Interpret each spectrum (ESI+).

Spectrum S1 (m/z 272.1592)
84.0839 : 4.2; 112.0868 : 7.0 C5H10N3+ (loss of C7H12O4); 120.0733 : 7.8; 127.0849 : 100.0 C6H11N2O+ (loss of C6H11NO3); 128.0675 : 6.0; 128.0889 : 12.5; 136.0745 : 6.2 C8H10NO+ (loss of C4H12N2O3); 142.1225 : 4.3 C8H16NO+ (loss of C4H6N2O3); 153.0636 : 4.2; 155.0775 : 12.2; 156.0778 : 5.9; 166.0862 : 4.5 C9H12NO2+ (loss of C3H10N2O2); 169.1299 : 4.3; 171.1242 : 5.6; 173.0952 : 5.1; 209.1235 : 8.9; 215.1381 : 75.4 C10H19N2O3+ (loss of C2H3NO); 216.1395 : 13.7
Interpretation: Tentatively Gly-Pro-Val, CC(C)C(NC(=O)C1CCCN1C(=O)CN)C(=O)O or a related isomer (C12H21N3O4, [M+H]+). It comes off at 0.6 min.
Ranked candidates for C12H21N3O4 [M+H]+: Gly-Pro-Val, CC(C)C(NC(=O)C1CCCN1C(=O)CN)C(=O)O: 64%; something else: 36%

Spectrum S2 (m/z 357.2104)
84.0817 : 10.1 C5H10N+; 86.1004 : 5.7; 110.0708 : 6.6 C5H8N3+; 116.0535 : 4.7; 116.0698 : 9.8 C5H10NO2+; 126.0648 : 7.6 C5H8N3O+; 129.1010 : 18.9 C6H13N2O+; 130.0475 : 8.2; 147.0746 : 50.0 C5H11N2O3+; 148.0586 : 6.4; 148.0787 : 7.9; 155.0787 : 5.3; 169.0997 : 4.6 C13H13+ (loss of C3H16N4O5); 181.0951 : 5.0 C9H13N2O2+ (loss of C7H16N2O3); 183.1501 : 7.1; 211.1064 : 8.7 C10H15N2O3+ (loss of C6H14N2O2); 225.1681 : 4.4 C11H21N4O+ (loss of C5H8O4); 227.1019 : 14.9 C10H15N2O4+ (loss of C6H14N2O); 229.1505 : 8.0; 244.1284 : 100.0 C10H18N3O4+ (loss of C6H11NO); 245.1316 : 18.8; 261.1478 : 4.7; 302.1028 : 4.5; 324.1663 : 4.7; 357.2146 : 4.5 C16H29N4O5+ precursor
Interpretation: Tentatively Ile-Pro-Gln, CCC(C)C(N)C(=O)N1CCCC1C(=O)NC(CCC(N)=O)C(=O)O or a related isomer (C16H28N4O5, [M+H]+). This scan alone may not settle the call. It comes off at 0.8 min.
Ranked candidates for C16H28N4O5 [M+H]+: Ile-Pro-Gln, CCC(C)C(N)C(=O)N1CCCC1C(=O)NC(CCC(N)=O)C(=O)O: 35%; Leu-Pro-Gln, CC(C)CC(N)C(=O)N1CCCC1C(=O)NC(CCC(N)=O)C(=O)O: 18%; something else: 47%

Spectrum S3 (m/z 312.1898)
82.0640 : 7.6 C5H8N+; 100.0747 : 8.5 C5H10NO+; 102.0901 : 4.9 C5H12NO+; 116.0672 : 21.4; 117.0654 : 5.5 C4H9N2O2+ (loss of C11H17NO2); 120.0760 : 4.2 C3H10N3O2+ (loss of C12H16O2); 129.1010 : 9.3 C6H13N2O+ (loss of C9H13NO3); 130.0643 : 8.6 C9H8N+ (loss of C6H18N2O4); 166.0604 : 4.4 C7H8N3O2+ (loss of C8H18O2); 169.0984 : 5.3; 169.1330 : 100.0 C9H17N2O+ (loss of C6H9NO3); 169.1646 : 6.7; 170.0623 : 6.1; 170.1306 : 13.2; 181.0577 : 6.5; 197.1229 : 17.1; 198.1354 : 4.1; 206.0988 : 4.1; 213.1231 : 18.1 C10H17N2O3+ (loss of C5H9NO); 215.1378 : 12.3 C10H19N2O3+ (loss of C5H7NO); 217.0802 : 6.7; 233.1350 : 4.1; 249.0532 : 4.2; 291.1080 : 6.8
Interpretation: Tentatively Val-pro-pro, CC(C)C(N)C(=O)N1CCCC1C(=O)N1CCCC1C(=O)O or a related isomer (C15H25N3O4, [M+H]+). This scan alone may not settle the call. It comes off at 0.9 min.
Ranked candidates for C15H25N3O4 [M+H]+: Val-pro-pro, CC(C)C(N)C(=O)N1CCCC1C(=O)N1CCCC1C(=O)O: 27%; Pro-Val-Pro, CC(C)C(NC(=O)C1CCCN1)C(=O)N1CCCC1C(=O)O: 5%; something else: 68%

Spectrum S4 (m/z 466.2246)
147.0756 : 3.8 C5H11N2O3+; 169.0567 : 3.4; 173.1275 : 27.1 C8H17N2O2+; 174.1289 : 4.6; 205.0960 : 4.3; 211.1075 : 3.9; 215.0943 : 3.6; 230.1440 : 3.4; 241.0808 : 3.5; 241.1137 : 19.9; 244.1320 : 3.5 C15H18NO2+; 249.0786 : 3.5 C5H14N4NaO6+; 266.1138 : 6.4; 279.1371 : 3.5; 292.1648 : 5.0; 308.1510 : 4.4; 319.1720 : 4.2; 320.1548 : 9.9; 338.1674 : 43.5; 339.1161 : 7.1; 339.1595 : 6.5 C13H24N4NaO5+ (loss of C6H9NO2); 391.2017 : 4.1; 421.2050 : 35.6 C18H30N4NaO6+ (loss of CH3NO); 422.2080 : 7.0; 436.2160 : 6.3 C18H31N5NaO6+ (loss of CH2O); 449.2005 : 12.3 C19H30N4NaO7+ (loss of NH3); 450.1940 : 6.2 C18H29N5NaO7+ (loss of CH4); 466.2284 : 100.0 C19H33N5NaO7+ precursor
Interpretation: Likely formula C19H33N5O7 ([M+Na]+, ion C19H33N5NaO7+). This scan alone may not settle the call. It comes off at 1.5 min.

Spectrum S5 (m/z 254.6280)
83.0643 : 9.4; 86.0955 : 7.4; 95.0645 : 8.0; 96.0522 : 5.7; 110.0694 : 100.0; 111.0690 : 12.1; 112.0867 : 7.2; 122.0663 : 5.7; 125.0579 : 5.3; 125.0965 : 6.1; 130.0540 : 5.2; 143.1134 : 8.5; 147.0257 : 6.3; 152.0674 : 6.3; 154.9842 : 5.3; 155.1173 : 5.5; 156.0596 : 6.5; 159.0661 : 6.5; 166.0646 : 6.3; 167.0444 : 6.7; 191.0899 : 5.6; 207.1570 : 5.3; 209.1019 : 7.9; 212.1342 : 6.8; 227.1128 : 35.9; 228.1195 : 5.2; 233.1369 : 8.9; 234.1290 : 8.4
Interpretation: No confident match or formula. It comes off at 2.3 min.

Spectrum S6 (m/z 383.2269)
82.0656 : 6.3 C5H8N+; 110.0700 : 12.5 C5H8N3+; 127.0839 : 50.4; 127.1139 : 4.4; 130.0980 : 4.4; 136.0768 : 5.4; 141.0995 : 11.0; 144.0416 : 15.1; 155.0778 : 38.3; 169.1295 : 4.1; 173.0926 : 6.1 C7H13N2O3+; 183.1488 : 29.2 C10H19N2O+; 189.1180 : 7.8; 215.1384 : 4.6 C10H19N2O3+ (loss of C8H12N2O2); 222.1273 : 7.0 C16H16N+ (loss of C2H15N3O5); 223.1536 : 4.3; 227.1039 : 7.6 C15H15O2+ (loss of C3H16N4O3); 229.0902 : 4.1 C8H13N4O4+ (loss of C10H18O); 229.1532 : 100.0 C11H21N2O3+ (loss of C7H10N2O2); 230.1611 : 7.5; 251.1278 : 5.6; 267.0677 : 4.2; 268.1681 : 8.2; 284.1221 : 4.5 C12H18N3O5+ (loss of C6H13N); 286.1747 : 31.7 C13H24N3O4+ (loss of C5H7NO); 287.1789 : 11.5; 310.1515 : 4.9; 346.2064 : 4.4
Interpretation: Likely formula C18H30N4O5 ([M+H]+, ion C18H31N4O5+). It comes off at 2.4 min.
Ranked candidates for C18H30N4O5 [M+H]+: CC(C)CC(NC(=O)C1CCCN1C(=O)CNC(=O)C1CCCN1)C(=O)O (in silico): 5%; CCC(C)C(NC(=O)C1CCCN1C(=O)CNC(=O)C1CCCN1)C(=O)O (in silico): 5%; something else: 90%

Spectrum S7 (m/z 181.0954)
98.0617 : 4.7; 106.0717 : 5.1; 108.0643 : 5.9; 121.9893 : 5.2; 125.0715 : 40.1 C6H9N2O+ (loss of C3H4O); 126.0748 : 11.4; 148.0703 : 5.3; 153.1002 : 14.7 C8H13N2O+ (loss of CO); 162.0012 : 5.1; 162.0842 : 4.6; 179.0801 : 7.5; 181.0945 : 100.0 C9H13N2O2+ precursor
Interpretation: Ion formula C9H13N2O2+; adduct and structure open. This scan alone may not settle the call. It comes off at 2.5 min.

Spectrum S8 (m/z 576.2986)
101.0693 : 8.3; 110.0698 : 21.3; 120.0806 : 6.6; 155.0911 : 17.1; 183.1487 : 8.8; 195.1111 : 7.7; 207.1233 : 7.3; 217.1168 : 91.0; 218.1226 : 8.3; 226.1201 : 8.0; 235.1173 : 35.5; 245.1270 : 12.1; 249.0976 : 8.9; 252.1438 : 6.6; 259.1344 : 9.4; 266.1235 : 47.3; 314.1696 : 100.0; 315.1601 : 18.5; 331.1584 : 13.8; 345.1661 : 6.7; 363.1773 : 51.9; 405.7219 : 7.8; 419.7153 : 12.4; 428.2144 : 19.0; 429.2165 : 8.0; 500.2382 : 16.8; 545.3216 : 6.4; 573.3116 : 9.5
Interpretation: Fragments with one fitting formula: 120.0806 C8H10N+, 101.0693 C4H9N2O+. It comes off at 2.6 min.

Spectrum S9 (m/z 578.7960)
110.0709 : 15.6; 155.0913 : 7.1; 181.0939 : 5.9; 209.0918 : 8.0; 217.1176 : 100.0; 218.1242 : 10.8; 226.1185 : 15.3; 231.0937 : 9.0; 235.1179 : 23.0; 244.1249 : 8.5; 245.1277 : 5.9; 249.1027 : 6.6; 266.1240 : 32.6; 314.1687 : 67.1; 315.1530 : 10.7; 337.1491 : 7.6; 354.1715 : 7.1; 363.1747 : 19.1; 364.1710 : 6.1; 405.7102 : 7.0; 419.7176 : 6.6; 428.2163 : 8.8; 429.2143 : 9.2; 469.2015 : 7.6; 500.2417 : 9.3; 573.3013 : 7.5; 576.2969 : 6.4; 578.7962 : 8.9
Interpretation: No annotation. It comes off at 2.8 min.

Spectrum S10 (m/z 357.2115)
84.0438 : 16.7 C4H6NO+; 84.0799 : 38.4 C5H10N+; 86.0964 : 13.8 C5H12N+; 101.0701 : 10.7 C4H9N2O+; 102.0552 : 11.2 C4H8NO2+; 115.0853 : 41.7 C5H11N2O+; 129.1014 : 100.0 C6H13N2O+; 130.0477 : 21.2; 148.0575 : 23.8; 181.0973 : 7.0 C9H13N2O2+ (loss of C7H16N2O3); 181.1320 : 30.9 C10H17N2O+ (loss of C6H12N2O4); 183.1470 : 23.6 C10H19N2O+ (loss of C6H10N2O4); 195.1133 : 10.9 C10H15N2O2+ (loss of C6H14N2O3); 196.1440 : 8.1 C10H18N3O+ (loss of C6H11NO4); 197.1275 : 17.5 C10H17N2O2+ (loss of C6H12N2O3); 198.1222 : 42.8 C9H16N3O2+ (loss of C7H13NO3); 200.1739 : 8.3 C10H22N3O+ (loss of C6H7NO4); 210.1583 : 18.0 C11H20N3O+ (loss of C5H9NO4); 214.1549 : 8.5 C10H20N3O2+ (loss of C6H9NO3); 226.1163 : 94.1 C10H16N3O3+ (loss of C6H13NO2); 227.1214 : 13.7; 228.1668 : 13.9; 294.1806 : 14.3 C15H24N3O3+ (loss of CH5NO2); 297.2254 : 7.5; 308.1915 : 7.6; 325.2194 : 9.8; 339.2000 : 13.4 C16H27N4O4+ (loss of H2O); 342.2495 : 7.4
Interpretation: Likely formula C16H28N4O5 ([M+H]+, ion C16H29N4O5+). It comes off at 2.8 min.
Ranked candidates for C16H28N4O5 [M+H]+: Pro-Gln-Ile, CCC(C)C(NC(=O)C(CCC(N)=O)NC(=O)C1CCCN1)C(=O)O: 16%; something else: 84%

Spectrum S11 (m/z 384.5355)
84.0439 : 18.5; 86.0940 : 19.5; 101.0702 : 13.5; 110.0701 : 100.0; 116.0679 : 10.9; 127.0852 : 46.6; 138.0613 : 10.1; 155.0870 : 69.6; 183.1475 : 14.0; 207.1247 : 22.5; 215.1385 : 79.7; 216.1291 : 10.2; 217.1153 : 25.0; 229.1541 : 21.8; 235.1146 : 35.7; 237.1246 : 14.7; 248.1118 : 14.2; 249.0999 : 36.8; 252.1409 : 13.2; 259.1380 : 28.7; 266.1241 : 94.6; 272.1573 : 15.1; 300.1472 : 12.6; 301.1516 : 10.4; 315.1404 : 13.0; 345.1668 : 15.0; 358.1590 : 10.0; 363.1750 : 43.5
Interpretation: Fragments with one fitting formula: 101.0702 C4H9N2O+, 84.0439 C4H6NO+. Commonly read as 84.0439 (glutamate or glutamine fragment), though other structures fit. It comes off at 3.1 min.

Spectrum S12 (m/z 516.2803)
110.0703 : 5.4 C5H8N3+; 127.0841 : 34.7; 155.0800 : 55.5 C7H11N2O2+; 156.0830 : 4.0; 169.1342 : 10.6; 201.1210 : 5.8; 211.1478 : 5.1 C16H19+; 215.1374 : 100.0 C10H19N2O3+; 216.1419 : 19.1; 217.0804 : 4.3 C8H13N2O5+; 217.1340 : 11.1 C13H17N2O+; 229.1519 : 8.5; 244.1354 : 4.8; 274.1516 : 11.0; 284.1414 : 7.3; 285.1402 : 4.8; 362.2052 : 7.4 C19H28N3O4+ (loss of C7H10N2O2); 373.2264 : 4.5 C25H29N2O+ (loss of CH9N3O5); 409.2103 : 4.1 C24H29N2O4+ (loss of C2H9N3O2); 419.1944 : 4.9 C25H27N2O4+ (loss of CH11N3O2)
Interpretation: Likely formula C26H37N5O6 ([M+H]+, ion C26H38N5O6+). Class: Polypeptides. This scan alone may not settle the call. It comes off at 4.0 min.
Ranked candidates for C26H37N5O6 [M+H]+: CC(C)C(NC(=O)C1CCCN1C(=O)C(Cc1ccccc1)NC(=O)C1CCCN1C(=O)CN)C(=O)O (in silico): 16%; something else: 84%

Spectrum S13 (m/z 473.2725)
98.0576 : 13.0; 110.0706 : 13.5 C5H8N3+; 120.0796 : 31.3 C8H10N+; 126.0525 : 6.3; 129.0956 : 9.8; 132.0823 : 8.0; 155.0798 : 12.4 C7H11N2O2+; 183.1505 : 18.6; 195.1073 : 9.1 C5H15N4O4+; 197.1306 : 8.3 C15H17+; 211.1433 : 17.3 C11H19N2O2+; 217.1319 : 45.9 C13H17N2O+; 218.1422 : 7.6; 229.1525 : 100.0 C11H21N2O3+; 230.1598 : 17.3; 245.1219 : 16.9 C9H17N4O4+; 263.1362 : 20.0 C14H19N2O3+; 264.1478 : 7.4 C17H18N3+; 279.1664 : 33.6; 284.1198 : 14.7; 326.1447 : 6.0; 360.1885 : 8.5 C19H26N3O4+ (loss of C6H11NO); 376.2108 : 9.7 C21H30NO5+ (loss of C4H7N3); 377.2175 : 12.4; 381.6837 : 5.7; 397.2094 : 7.8 C23H29N2O4+ (loss of C2H8N2O); 414.1551 : 6.2; 473.2781 : 44.9 C25H37N4O5+ precursor
Interpretation: Likely formula C25H36N4O5 ([M+H]+, ion C25H37N4O5+). This scan alone may not settle the call. It comes off at 4.3 min.
Ranked candidates for C25H36N4O5 [M+H]+: CCC(C)C(NC(=O)C1CCCN1C(=O)C(Cc1ccccc1)NC(=O)C1CCCN1)C(=O)O (in silico): 14%; something else: 86%

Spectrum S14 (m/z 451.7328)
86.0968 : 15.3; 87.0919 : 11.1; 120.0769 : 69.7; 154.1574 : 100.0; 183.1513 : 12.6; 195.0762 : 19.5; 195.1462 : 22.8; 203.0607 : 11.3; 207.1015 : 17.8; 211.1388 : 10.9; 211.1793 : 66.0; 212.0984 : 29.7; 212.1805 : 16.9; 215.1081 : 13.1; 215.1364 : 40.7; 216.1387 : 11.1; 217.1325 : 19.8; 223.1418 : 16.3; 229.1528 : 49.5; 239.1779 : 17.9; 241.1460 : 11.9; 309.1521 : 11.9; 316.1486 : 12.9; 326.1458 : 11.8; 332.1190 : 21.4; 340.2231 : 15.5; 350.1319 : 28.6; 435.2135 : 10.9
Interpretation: Fragments with one fitting formula: 154.1574 C10H20N+, 87.0919 C4H11N2+, 86.0968 C5H12N+. Commonly read as 86.0968 (leucine or isoleucine immonium), though other structures fit. It comes off at 4.4 min.

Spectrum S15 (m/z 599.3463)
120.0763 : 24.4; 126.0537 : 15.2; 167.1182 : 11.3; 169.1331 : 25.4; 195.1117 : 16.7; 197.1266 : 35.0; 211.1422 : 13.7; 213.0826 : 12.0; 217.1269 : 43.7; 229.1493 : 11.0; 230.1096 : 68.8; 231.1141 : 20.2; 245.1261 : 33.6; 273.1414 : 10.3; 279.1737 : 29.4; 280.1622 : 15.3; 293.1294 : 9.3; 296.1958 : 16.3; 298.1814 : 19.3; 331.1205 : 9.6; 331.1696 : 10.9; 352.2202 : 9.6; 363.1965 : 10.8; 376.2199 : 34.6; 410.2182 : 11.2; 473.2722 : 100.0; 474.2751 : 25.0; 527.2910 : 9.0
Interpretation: Fragments with one fitting formula: 167.1182 C9H15N2O+. It comes off at 5.3 min.

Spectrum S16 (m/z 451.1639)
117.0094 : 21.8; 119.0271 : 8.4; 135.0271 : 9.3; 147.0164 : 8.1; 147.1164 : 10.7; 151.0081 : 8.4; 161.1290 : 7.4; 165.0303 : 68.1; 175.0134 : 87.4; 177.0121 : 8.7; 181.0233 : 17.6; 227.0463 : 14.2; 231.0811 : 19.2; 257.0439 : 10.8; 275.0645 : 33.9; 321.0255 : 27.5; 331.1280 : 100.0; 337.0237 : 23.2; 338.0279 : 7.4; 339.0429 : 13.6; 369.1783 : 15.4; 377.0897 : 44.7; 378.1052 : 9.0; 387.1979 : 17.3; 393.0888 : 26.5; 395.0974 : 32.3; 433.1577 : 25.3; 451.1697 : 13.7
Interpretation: Losses from the precursor: C4H8 to 395.0974. Fragments with one fitting formula: 147.1164 C11H15+. It comes off at 6.1 min.

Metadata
Organism or sample type: Staphylococcus aureus
Instrument: impact
Study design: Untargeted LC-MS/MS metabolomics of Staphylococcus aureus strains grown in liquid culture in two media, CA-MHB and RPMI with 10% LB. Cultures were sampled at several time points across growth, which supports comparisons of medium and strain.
Strain: D592
Medium: RPMI + 10% LB
Time: 4.00 h
Method: positive polarity, MS2
Study: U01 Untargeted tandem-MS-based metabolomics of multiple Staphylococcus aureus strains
